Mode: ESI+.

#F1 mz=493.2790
mz:81.0695 int:62 <C6H9+>
mz:91.0384 int:45 <C3H7O3+>
mz:91.0537 int:61 <C7H7+>
mz:93.0694 int:53 <C7H9+>
mz:95.0847 int:81 <C7H11+>
mz:105.0693 int:72 <C8H9+>
mz:107.0851 int:66 <C8H11+>
mz:109.0647 int:70 <C7H9O+>
mz:109.1007 int:63 <C8H13+>
mz:117.0695 int:58 <C9H9+>
mz:119.0850 int:83 <C9H11+>
mz:121.1007 int:62 <C9H13+>
mz:129.0540 int:56 <C6H9O3+>
mz:131.0847 int:76 <C10H11+>
mz:133.1006 int:100 <C10H13+>
mz:135.0796 int:42 <C9H11O+>
mz:143.0853 int:53 <C11H11+>
mz:145.1009 int:46 <C11H13+>
mz:147.1163 int:70 <C11H15+>
mz:149.0951 int:47 <C10H13O+>
mz:159.1165 int:60 <C12H15+>
mz:165.0907 int:42 <C10H13O2+>
mz:173.1320 int:47 <C13H17+>
mz:211.1473 int:50 <C16H19+>
mz:273.1591 int:46
mz:331.2256 int:42 <C21H31O3+>
mz:461.1802 int:42
mz:475.2602 int:61
Best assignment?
Ion formula probably C27H41O8+. Confidence 0.82. Observed at 8.0 min.

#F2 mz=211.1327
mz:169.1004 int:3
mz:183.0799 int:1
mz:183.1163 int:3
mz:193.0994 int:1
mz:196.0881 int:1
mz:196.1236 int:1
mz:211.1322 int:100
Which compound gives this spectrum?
Ion formula probably C12H19O3+. This scan alone may not settle the call. Observed at 8.1 min.

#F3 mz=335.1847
mz:95.0848 int:15 <C7H11+>
mz:107.0849 int:13 <C8H11+>
mz:109.1002 int:12 <C8H13+>
mz:117.0542 int:32 <C5H9O3+>
mz:121.1009 int:13 <C9H13+>
mz:135.1161 int:16 <C10H15+>
mz:183.1156 int:13 <C14H15+>
mz:187.1118 int:15 <C13H15O+>
mz:191.1049 int:14 <C12H15O2+>
mz:229.1205 int:13 <C15H17O2+>
mz:239.1427 int:14 <C17H19O+ (C2H8O4 lost)>
mz:243.1378 int:21 <C16H19O2+ (C3H8O3 lost)>
mz:251.0469 int:16
mz:257.1545 int:28
mz:261.1454 int:24
mz:271.2036 int:19
mz:275.1634 int:100 <C17H23O3+ (C2H4O2 lost)>
mz:285.1473 int:13 <C18H21O3+ (CH6O2 lost)>
mz:285.1833 int:13
mz:289.1576 int:36
mz:289.2137 int:14
mz:303.1253 int:13
mz:303.1572 int:37 <C18H23O4+ (CH4O lost)>
mz:305.1160 int:18
mz:307.1305 int:16
mz:317.1518 int:34
mz:317.2089 int:27
mz:320.1395 int:31
Annotation?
Ion formula probably C19H27O5+. Confidence 0.65. Observed at 8.1 min.

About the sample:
Source given for the study: environmental samples
Mass spectrometer: LTQ Orbitrap Elite
Sample: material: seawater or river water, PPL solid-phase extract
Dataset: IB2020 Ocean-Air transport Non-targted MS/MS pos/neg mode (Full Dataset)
